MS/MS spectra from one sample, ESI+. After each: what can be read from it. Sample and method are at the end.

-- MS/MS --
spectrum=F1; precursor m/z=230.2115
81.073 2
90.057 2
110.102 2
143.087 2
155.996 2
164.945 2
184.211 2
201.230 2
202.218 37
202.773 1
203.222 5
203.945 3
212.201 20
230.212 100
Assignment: Likely formula C13H27NO2 ([M+H]+, ion C13H28NO2+). This scan alone may not settle the call. Confidence 0.85. RT = 235 s.
Annotated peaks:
- 202.218 = C12H28NO+ (loss of CO)
- 212.201 = C13H26NO+ (loss of H2O)
- 230.212 = C13H28NO2+ precursor

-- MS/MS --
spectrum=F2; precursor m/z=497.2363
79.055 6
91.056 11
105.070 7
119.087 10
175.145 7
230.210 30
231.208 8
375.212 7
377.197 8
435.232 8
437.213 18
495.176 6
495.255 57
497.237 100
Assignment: Ion formula probably C23H38NaO10+. This scan alone may not settle the call. RT = 236 s

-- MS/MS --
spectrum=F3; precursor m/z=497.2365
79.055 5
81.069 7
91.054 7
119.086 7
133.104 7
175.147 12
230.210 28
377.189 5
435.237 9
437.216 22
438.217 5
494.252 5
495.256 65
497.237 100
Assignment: Ion formula probably C23H38NaO10+. This scan alone may not settle the call. RT = 236 s

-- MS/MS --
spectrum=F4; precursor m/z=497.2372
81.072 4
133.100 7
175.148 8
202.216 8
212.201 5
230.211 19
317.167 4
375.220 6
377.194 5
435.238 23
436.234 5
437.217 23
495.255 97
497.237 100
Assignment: Ion formula probably C23H38NaO10+. This scan alone may not settle the call. RT = 237 s

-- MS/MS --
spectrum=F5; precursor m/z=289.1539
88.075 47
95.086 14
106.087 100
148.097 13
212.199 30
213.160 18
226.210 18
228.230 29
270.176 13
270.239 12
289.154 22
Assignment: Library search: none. Ranked ion formulas (unconfirmed): C16H21N2O3+ 0.46. By mass alone: 148.097 C6H14NO3+, 106.087 C4H12NO2+, 95.086 C7H11+, 88.075 C4H10NO+. RT = 237 s

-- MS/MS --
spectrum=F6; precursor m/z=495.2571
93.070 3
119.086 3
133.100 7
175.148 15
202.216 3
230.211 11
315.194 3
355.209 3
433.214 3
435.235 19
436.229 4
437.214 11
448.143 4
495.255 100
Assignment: Ion formula probably C24H40NaO9+. This scan alone may not settle the call. Confidence 0.65. RT = 238 s.
Annotated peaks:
- 93.070 = C7H9+
- 119.086 = C9H11+
- 175.148 = C13H19+
- 315.194 = C18H28NaO3+
- 435.235 = C22H36NaO7+ (loss of C2H4O2)
- 495.255 = C24H40NaO9+ precursor

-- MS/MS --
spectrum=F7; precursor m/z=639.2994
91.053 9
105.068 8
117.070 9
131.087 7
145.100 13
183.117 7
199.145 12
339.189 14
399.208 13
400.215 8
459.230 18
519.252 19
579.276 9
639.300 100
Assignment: Ion formula probably C30H48NaO13+. RT = 239 s

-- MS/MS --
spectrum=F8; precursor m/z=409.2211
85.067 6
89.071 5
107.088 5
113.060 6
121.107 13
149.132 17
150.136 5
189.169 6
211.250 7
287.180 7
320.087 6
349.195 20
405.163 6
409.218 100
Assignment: Ion formula probably C20H34NaO7+. This scan alone may not settle the call. RT = 240 s

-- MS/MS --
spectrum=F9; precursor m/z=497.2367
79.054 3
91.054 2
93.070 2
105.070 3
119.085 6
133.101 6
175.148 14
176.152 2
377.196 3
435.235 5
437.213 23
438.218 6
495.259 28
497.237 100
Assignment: Ion formula probably C23H38NaO10+. Confidence 0.68. RT = 240 s.
Annotated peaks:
- 79.054 = C6H7+
- 91.054 = C7H7+
- 93.070 = C7H9+
- 105.070 = C8H9+
- 119.085 = C9H11+
- 133.101 = C10H13+
- 175.148 = C13H19+
- 377.196 = C21H29O6+
- 435.235 = C22H36NaO7+ (loss of CH2O3)
- 437.213 = C21H34NaO8+ (loss of C2H4O2)
- 497.237 = C23H38NaO10+ precursor

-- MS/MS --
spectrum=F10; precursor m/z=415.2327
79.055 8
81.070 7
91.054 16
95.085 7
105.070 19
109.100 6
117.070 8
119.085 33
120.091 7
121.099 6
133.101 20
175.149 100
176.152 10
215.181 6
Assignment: Likely formula C21H34O8 ([M+H]+, ion C21H35O8+). Confidence 0.88. RT = 240 s.
Annotated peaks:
- 81.070 = C6H9+
- 91.054 = C7H7+
- 95.085 = C7H11+
- 105.070 = C8H9+
- 109.100 = C8H13+
- 117.070 = C9H9+
- 119.085 = C9H11+
- 133.101 = C10H13+
- 175.149 = C13H19+
Chance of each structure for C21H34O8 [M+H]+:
- CC(=O)OC(C)C=CC1=C(C)CC(OC2OC(CO)C(O)C(O)C2O)CC1(C)C (in silico): 11%
- not listed: 89%

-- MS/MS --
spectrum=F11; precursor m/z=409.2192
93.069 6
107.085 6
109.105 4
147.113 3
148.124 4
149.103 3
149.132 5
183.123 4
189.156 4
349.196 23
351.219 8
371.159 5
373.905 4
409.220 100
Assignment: Ion formula probably C20H34NaO7+. RT = 241 s

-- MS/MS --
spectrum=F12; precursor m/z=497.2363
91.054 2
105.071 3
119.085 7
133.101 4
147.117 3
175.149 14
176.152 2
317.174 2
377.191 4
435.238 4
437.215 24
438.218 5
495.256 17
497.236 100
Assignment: Ion formula probably C23H38NaO10+. Confidence 0.68. RT = 241 s.
Annotated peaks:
- 91.054 = C7H7+
- 105.071 = C8H9+
- 119.085 = C9H11+
- 133.101 = C10H13+
- 147.117 = C11H15+
- 175.149 = C13H19+
- 317.174 = C17H26NaO4+
- 377.191 = C19H30NaO6+
- 435.238 = C22H36NaO7+ (loss of CH2O3)
- 437.215 = C21H34NaO8+ (loss of C2H4O2)
- 497.236 = C23H38NaO10+ precursor

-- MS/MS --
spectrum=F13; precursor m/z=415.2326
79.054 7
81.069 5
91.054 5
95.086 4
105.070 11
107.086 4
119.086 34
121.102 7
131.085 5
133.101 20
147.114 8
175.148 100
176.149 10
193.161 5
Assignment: Likely formula C21H34O8 ([M+H]+, ion C21H35O8+). Confidence 0.89. RT = 241 s.
Annotated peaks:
- 79.054 = C6H7+
- 81.069 = C6H9+
- 91.054 = C7H7+
- 95.086 = C7H11+
- 105.070 = C8H9+
- 107.086 = C8H11+
- 119.086 = C9H11+
- 121.102 = C9H13+
- 131.085 = C10H11+
- 133.101 = C10H13+
- 175.148 = C13H19+
Chance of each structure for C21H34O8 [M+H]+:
- CC(=O)OC(C)C=CC1=C(C)CC(OC2OC(CO)C(O)C(O)C2O)CC1(C)C (in silico): 11%
- not listed: 89%

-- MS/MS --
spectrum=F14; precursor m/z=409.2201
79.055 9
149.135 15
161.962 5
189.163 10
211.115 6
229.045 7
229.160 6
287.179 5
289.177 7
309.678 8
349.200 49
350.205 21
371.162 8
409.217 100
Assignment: Ion formula probably C20H34NaO7+. Confidence 0.63. RT = 241 s.
Annotated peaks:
- 79.055 = C6H7+
- 189.163 = C14H21+
- 289.177 = C16H26NaO3+
- 409.217 = C20H34NaO7+ precursor

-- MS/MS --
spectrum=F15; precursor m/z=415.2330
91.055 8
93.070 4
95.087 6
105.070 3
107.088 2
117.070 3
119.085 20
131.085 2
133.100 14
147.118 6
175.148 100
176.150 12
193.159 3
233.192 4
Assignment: Likely formula C21H34O8 ([M+H]+, ion C21H35O8+). Confidence 0.89. RT = 242 s.
Annotated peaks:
- 91.055 = C7H7+
- 93.070 = C7H9+
- 119.085 = C9H11+
- 133.100 = C10H13+
- 147.118 = C11H15+
- 175.148 = C13H19+
Chance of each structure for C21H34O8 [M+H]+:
- CC(=O)OC(C)C=CC1=C(C)CC(OC2OC(CO)C(O)C(O)C2O)CC1(C)C (in silico): 11%
- not listed: 89%

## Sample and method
Sample origin: Homo sapiens
Acquired on: maXis
Material: feces (swab extract)
Extract: 90% ethanol
Method: RP C18 LC-MS/MS positive, maXis qTOF
Study: AMG 500 antibiotics 09222016
